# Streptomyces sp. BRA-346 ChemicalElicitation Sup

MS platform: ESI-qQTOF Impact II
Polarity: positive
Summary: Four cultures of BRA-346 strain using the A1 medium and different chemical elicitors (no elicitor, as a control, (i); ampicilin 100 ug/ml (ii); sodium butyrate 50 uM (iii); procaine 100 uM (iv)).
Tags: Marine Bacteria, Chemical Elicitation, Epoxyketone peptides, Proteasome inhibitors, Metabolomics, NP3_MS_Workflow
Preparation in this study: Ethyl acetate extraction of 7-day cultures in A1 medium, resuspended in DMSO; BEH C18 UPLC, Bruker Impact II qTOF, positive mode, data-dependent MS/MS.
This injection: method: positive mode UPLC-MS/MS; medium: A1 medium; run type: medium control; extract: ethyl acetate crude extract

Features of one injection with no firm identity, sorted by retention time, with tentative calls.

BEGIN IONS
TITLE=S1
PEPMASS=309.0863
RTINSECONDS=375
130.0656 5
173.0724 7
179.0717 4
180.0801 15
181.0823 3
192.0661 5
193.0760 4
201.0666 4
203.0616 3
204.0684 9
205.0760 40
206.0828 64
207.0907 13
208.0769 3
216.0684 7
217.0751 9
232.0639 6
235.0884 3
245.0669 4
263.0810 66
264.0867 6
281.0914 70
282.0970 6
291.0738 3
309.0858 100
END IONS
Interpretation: Neutral losses: CO to 281.0914, CH2O2 to 263.0810. Tentatively Flazin, O=C(O)c1cc2c([nH]c3ccccc32)c(-c2ccc(CO)o2)n1 (C17H12N2O4, [M+H]+).
Structure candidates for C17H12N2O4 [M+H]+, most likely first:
  Flazin, O=C(O)c1cc2c([nH]c3ccccc32)c(-c2ccc(CO)o2)n1 (52%)
  O=C1c2ncccc2-c2[nH]c(=O)c3cc(CO)c(CO)cc3c21 (3%)
  something else (45%)

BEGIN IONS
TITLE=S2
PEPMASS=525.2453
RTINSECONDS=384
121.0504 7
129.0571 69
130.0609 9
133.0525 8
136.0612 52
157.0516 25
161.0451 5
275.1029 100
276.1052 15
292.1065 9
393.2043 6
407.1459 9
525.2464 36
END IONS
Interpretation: Small ions: 136.0612 C5H6N5+, 121.0504 C5H5N4+. Commonly read as 136.0612 (protonated adenine), though other structures fit.

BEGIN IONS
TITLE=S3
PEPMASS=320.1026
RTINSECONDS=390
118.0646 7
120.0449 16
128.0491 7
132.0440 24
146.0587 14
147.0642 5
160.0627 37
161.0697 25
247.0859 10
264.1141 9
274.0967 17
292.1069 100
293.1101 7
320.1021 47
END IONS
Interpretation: Neutral losses: CO to 292.1069, CH2O2 to 274.0967. Likely formula C18H13N3O3 ([M+H]+, ion C18H14N3O3+).

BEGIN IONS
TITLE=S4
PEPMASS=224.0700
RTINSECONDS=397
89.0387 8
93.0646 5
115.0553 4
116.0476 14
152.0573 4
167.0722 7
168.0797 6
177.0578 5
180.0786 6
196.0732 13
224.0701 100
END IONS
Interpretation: Ion formula C14H10NO2+; adduct and structure open. A better scan would help confirm this.

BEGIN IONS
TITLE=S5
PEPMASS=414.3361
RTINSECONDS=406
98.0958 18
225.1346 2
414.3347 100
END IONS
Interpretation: Ion formula C27H44NO2+; adduct and structure open. A better scan would help confirm this.
Structure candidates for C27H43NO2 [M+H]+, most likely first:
  Veralkamine, CC1CCC(C(C)C2(C)C3=CCC4C(CC=C5CC(O)CCC54C)C3CC2O)NC1 (27%)
  Ziebeimine, CC1CCC2C(C)C3=C(CN2C1)C1CC2C(CC(O)C4CC(O)CCC42C)C1CC3 (17%)
  CC1CCC2C(C)C3C(CC4C5CC=C6CC(O)CCC6(C)C5CCC43C)ON2C1 (4%)
  something else (52%)

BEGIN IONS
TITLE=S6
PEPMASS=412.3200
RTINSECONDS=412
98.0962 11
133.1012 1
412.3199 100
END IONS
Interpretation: Ion formula C27H42NO2+; adduct and structure open.

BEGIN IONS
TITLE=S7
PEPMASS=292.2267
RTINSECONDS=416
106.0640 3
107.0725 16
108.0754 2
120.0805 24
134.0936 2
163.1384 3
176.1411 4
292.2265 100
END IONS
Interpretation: Best ion formula, uncertain: C18H30NO2+.
Structure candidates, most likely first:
  12-(1-methylpyridin-1-ium-2-yl)dodecanoic acid, C[n+]1ccccc1CCCCCCCCCCCC(=O)O as [M]+ (6%)
  Cc1cccc(CCCCCCCCCCCC(=O)O)n1 as [M+H]+ (in silico) (5%)
  something else (89%)

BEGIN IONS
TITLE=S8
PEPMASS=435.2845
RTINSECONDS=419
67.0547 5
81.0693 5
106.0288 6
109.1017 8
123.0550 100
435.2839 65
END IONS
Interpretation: Small ions: 123.0550 C6H7N2O+, 81.0693 C6H9+, 67.0547 C5H7+. Tentative formulas, best first: C24H39N2O5+, score 0.80. The first would be C24H38N2O5 as [M+H]+.

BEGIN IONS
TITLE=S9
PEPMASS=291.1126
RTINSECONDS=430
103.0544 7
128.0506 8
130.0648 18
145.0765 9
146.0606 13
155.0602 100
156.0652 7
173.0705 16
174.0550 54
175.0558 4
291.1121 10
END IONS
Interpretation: Small ions: 130.0648 C9H8N+, 103.0544 C8H7+. Commonly read as 130.0648 (indole methylene), though other structures fit. Tentative formulas, best first: C18H15N2O2+, score 0.52. The first would be C18H14N2O2 as [M+H]+.

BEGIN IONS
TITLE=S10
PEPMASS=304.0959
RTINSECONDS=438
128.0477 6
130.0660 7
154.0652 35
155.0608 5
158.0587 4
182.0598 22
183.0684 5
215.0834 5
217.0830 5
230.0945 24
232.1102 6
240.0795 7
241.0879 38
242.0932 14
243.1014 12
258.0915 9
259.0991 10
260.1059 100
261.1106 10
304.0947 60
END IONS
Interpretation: Neutral losses: CO2 to 260.1059. Likely formula C19H13NO3 ([M+H]+, ion C19H14NO3+).

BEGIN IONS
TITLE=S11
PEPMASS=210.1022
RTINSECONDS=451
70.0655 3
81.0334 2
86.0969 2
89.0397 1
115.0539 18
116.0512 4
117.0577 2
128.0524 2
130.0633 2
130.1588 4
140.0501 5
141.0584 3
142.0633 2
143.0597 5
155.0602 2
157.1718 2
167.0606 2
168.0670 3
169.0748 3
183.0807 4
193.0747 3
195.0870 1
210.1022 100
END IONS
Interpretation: Neutral losses: NH3 to 193.0747. Likely formula C13H11N3 ([M+H]+, ion C13H12N3+).
Structure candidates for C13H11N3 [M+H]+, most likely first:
  1,4,5,10-tetrahydropyrazolo[5,4-a]carbazole, c1ccc2c3c([nH]c2c1)-c1[nH]ncc1CC3 (8%)
  Proflavine, Nc1ccc2cc3ccc(N)cc3nc2c1 (7%)
  something else (85%)

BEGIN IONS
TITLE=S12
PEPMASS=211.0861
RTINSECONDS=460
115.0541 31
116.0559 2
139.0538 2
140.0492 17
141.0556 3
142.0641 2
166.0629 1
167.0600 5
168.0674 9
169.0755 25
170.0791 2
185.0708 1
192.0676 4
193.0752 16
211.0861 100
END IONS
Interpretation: Neutral losses: H2O to 193.0752, C2H2O to 169.0755. Tentatively 1-acetyl beta carboline, CC(=O)c1nccc2c1[nH]c1ccccc12 or a related isomer (C13H10N2O, [M+H]+).
Structure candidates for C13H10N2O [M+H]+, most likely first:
  1-acetyl beta carboline, CC(=O)c1nccc2c1[nH]c1ccccc12 (48%)
  1-(1H-perimidin-2-yl)ethanone, CC(=O)C1=Nc2cccc3cccc(c23)N1 (6%)
  1-(9H-pyrido[3,4-b]indol-4-yl)ethanone, CC(=O)c1cncc2[nH]c3ccccc3c12 (3%)
  something else (43%)

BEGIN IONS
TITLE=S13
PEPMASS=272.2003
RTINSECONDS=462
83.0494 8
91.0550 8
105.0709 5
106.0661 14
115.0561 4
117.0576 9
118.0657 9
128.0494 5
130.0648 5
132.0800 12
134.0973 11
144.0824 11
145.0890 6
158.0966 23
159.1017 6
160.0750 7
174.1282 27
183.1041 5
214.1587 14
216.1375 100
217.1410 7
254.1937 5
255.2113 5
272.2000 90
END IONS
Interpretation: Neutral losses: C4H8 to 216.1375. Best ion formula, uncertain: C18H26NO+. The call may need more than this one scan.

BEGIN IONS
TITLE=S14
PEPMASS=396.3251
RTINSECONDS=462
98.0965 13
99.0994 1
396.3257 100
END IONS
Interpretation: Likely formula C27H41NO ([M+H]+, ion C27H42NO+).
Structure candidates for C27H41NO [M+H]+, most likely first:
  CC1CCC2C(C)C3C(CC4C5CCC6CC=CC(=O)C6(C)C5CCC43C)N2C1 (10%)
  CC1CCC2C(C)C3=C(CC4C5CCC6CC(=O)CCC6(C)C5CCC34C)N2C1 (9%)
  CC1CCC(C(C)C2(C)CCC3C2=CCC2C3CC=C3C=C(O)CCC32C)NC1 (7%)
  something else (74%)

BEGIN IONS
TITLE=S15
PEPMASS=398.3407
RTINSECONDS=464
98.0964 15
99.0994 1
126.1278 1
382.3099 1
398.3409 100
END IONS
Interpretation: Tentatively Solanidine, CC1CCC2C(C)C3C(CC4C5CC=C6CC(O)CCC6(C)C5CCC43C)N2C1 (C27H43NO, [M+H]+). Likely class: Steroids and steroid derivatives.
Structure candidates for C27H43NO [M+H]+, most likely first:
  Solanidine, CC1CCC2C(C)C3C(CC4C5CC=C6CC(O)CCC6(C)C5CCC43C)N2C1 (68%)
  CC1CCC2C(C)C3C(CC4C5CCC6=CC(O)CCC6(C)C5CCC43C)N2C1 (8%)
  Veralinine, CC1CCC(C(C)C2(C)CCC3C2=CCC2C3CC=C3CC(O)CCC32C)NC1 (5%)
  something else (19%)

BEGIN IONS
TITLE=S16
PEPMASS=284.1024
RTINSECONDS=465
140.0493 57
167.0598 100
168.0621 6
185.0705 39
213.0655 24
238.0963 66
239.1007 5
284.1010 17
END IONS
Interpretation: Neutral losses: CH2O2 to 238.0963. Tentatively 2-(9H-pyrido[3,4-b]indole-3-carbonylamino)propanoic acid, CC(NC(=O)c1cc2c(cn1)[nH]c1ccccc12)C(=O)O (C15H13N3O3, [M+H]+).
Structure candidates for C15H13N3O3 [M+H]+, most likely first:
  2-(9H-pyrido[3,4-b]indole-3-carbonylamino)propanoic acid, CC(NC(=O)c1cc2c(cn1)[nH]c1ccccc12)C(=O)O (64%)
  CC(NC(=O)c1nccc2c1[nH]c1ccccc12)C(=O)O (in silico) (5%)
  something else (31%)

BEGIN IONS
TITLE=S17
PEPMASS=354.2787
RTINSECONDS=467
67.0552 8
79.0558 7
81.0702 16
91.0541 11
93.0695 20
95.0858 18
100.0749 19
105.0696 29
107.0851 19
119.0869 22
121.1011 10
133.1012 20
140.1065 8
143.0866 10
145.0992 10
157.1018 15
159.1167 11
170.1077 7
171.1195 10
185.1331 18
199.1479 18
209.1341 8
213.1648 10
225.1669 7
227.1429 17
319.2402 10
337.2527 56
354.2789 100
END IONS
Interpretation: Neutral losses: NH3 to 337.2527. Likely formula C24H39NO3 ([M+H-2H2O]+, ion C24H36NO+). Likely class: Steroids and steroid derivatives.
Structure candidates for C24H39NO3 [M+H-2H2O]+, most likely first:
  CC(CCC(N)=O)C1CCC2=C3CCC4CC(O)CCC4(C)C3CC(O)C21C (33%)
  something else (67%)

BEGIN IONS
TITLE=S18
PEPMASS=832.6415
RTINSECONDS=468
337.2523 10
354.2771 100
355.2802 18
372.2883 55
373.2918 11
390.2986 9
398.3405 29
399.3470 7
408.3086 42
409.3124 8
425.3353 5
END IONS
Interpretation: Likely formula C24H41NO4 ([2M+NH4]+, ion C48H86N3O8+). Another ion of the same compound would help confirm this.

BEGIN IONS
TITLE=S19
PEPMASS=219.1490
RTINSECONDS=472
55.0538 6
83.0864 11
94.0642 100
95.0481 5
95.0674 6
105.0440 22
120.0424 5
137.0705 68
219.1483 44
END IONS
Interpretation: [M+H]+ of C13H18N2O, probably 1-cyclohexyl-3-phenylurea, O=C(Nc1ccccc1)NC1CCCCC1. Likely class: Benzene and substituted derivatives.
Structure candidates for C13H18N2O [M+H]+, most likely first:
  1-cyclohexyl-3-phenylurea, O=C(Nc1ccccc1)NC1CCCCC1 (75%)
  something else (25%)
